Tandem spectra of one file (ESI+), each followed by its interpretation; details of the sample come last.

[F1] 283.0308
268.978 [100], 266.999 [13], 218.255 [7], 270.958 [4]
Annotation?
Likely inorganic or metal-containing ion. Retention 68 s.

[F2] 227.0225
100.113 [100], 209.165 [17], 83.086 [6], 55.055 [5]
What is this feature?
Likely inorganic or metal-containing ion. This scan alone may not settle the call. Retention 69 s.

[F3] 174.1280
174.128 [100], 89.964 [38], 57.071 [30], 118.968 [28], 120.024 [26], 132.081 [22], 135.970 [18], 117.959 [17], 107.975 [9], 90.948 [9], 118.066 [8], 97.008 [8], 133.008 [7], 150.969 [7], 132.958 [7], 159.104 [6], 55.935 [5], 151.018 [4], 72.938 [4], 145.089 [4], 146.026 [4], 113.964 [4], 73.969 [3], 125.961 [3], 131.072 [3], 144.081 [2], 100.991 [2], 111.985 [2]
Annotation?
Ion formula probably C12H16N+. This spectrum alone may not be enough to confirm it. Retention 85 s.

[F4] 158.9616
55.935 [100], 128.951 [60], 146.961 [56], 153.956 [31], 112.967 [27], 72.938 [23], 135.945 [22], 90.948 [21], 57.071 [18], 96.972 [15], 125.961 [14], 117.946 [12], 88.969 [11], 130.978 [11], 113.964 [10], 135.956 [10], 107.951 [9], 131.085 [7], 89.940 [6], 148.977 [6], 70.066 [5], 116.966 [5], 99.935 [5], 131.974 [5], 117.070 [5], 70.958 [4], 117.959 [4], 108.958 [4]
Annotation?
Likely inorganic or metal-containing ion. Retention 86 s.

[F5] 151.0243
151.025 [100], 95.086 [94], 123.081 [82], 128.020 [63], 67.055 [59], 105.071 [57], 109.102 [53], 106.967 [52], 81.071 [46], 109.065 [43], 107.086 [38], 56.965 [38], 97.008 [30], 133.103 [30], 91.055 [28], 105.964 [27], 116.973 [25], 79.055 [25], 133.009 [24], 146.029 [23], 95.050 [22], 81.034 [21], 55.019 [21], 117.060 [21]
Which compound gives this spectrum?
Fragments with one fitting formula: 81.034 C5H5O+. No confident formula. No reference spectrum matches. Retention 87 s.

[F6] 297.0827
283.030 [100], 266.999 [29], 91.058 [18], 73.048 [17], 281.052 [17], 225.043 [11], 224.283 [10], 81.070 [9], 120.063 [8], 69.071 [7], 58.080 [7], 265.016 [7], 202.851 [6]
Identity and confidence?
Likely iron adduct ion: FeC10H25O4S+. Retention 87 s.

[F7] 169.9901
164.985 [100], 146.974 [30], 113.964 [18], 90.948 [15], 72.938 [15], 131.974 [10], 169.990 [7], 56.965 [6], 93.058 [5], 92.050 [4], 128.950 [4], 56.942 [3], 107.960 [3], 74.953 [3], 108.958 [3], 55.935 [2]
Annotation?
Likely inorganic or metal-containing ion. Retention 88 s.

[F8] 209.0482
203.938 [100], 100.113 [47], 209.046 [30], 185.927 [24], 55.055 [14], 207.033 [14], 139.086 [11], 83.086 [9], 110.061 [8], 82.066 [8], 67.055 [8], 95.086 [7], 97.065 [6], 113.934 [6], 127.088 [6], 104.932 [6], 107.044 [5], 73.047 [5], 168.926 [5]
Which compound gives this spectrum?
Likely inorganic or metal-containing ion. This scan alone may not settle the call. Retention 89 s.

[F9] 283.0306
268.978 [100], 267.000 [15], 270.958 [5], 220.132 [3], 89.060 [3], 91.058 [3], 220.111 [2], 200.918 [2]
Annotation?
Likely inorganic or metal-containing ion. Retention 90 s.

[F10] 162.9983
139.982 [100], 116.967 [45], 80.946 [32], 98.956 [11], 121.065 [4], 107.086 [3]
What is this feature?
Likely inorganic or metal-containing ion. Retention 94 s.

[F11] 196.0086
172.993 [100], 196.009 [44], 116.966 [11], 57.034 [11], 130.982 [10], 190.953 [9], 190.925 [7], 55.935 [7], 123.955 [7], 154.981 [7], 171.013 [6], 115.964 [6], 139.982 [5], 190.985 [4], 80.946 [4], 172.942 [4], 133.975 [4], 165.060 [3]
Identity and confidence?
Likely inorganic or metal-containing ion. Retention 103 s.

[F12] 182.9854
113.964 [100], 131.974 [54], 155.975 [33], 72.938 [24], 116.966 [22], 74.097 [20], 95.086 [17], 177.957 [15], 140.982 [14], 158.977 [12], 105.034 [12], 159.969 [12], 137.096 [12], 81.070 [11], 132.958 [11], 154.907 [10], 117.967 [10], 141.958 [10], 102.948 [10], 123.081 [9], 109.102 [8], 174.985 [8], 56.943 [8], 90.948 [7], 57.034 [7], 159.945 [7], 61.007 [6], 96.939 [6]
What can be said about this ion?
Likely inorganic or metal-containing ion. Retention 112 s.

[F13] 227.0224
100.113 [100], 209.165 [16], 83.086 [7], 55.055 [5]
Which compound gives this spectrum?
Likely inorganic or metal-containing ion. This scan alone may not settle the call. Retention 115 s.

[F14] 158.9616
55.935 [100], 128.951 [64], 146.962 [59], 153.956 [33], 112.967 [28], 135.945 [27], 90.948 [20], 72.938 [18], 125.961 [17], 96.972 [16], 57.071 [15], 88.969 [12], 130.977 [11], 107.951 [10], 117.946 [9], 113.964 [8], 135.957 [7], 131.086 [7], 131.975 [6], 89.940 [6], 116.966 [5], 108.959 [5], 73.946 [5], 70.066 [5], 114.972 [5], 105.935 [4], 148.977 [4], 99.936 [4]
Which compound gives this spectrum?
Likely inorganic or metal-containing ion. Retention 117 s.

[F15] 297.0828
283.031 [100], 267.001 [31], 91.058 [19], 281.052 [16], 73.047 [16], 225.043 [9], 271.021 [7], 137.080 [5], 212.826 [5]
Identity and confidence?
Likely iron adduct ion: FeC10H25O4S+. Retention 118 s.

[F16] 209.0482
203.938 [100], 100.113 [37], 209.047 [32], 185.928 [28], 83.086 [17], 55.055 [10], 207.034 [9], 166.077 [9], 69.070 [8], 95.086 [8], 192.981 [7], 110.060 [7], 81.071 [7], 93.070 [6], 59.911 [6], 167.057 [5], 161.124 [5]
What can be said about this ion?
Likely inorganic or metal-containing ion. This scan alone may not settle the call. Retention 121 s.

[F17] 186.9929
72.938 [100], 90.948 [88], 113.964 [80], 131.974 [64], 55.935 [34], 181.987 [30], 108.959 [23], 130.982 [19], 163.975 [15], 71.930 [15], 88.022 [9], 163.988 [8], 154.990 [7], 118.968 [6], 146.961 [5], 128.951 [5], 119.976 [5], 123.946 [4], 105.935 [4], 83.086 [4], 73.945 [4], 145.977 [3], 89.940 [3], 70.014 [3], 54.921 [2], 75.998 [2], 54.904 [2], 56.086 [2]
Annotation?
Likely inorganic or metal-containing ion. Retention 122 s.

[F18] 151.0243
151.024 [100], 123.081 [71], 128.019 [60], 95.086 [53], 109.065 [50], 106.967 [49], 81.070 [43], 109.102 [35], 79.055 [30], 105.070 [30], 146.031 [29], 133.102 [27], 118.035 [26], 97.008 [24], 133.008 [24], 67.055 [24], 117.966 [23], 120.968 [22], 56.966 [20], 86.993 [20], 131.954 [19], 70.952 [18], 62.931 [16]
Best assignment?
No confident formula. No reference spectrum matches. Retention 124 s.

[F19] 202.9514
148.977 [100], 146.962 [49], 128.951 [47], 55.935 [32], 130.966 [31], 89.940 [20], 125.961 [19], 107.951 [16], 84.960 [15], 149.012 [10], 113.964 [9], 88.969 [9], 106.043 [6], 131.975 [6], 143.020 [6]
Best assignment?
Likely inorganic or metal-containing ion. Retention 124 s.

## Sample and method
Instrument: Q Exactive HF
Preparation in this study: Methanol extract or standards injected on Kinetex C18 micro-flow column (150x1 mm) with water/acetonitrile 0.1% formic acid gradient; post-column ammonium acetate make-up and chymotrypsin infusion; Q Exactive HF, positive mode.
Study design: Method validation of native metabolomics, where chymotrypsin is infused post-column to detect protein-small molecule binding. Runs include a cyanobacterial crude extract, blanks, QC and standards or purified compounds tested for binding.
Method: native setup
Run type: pooled QC
Study: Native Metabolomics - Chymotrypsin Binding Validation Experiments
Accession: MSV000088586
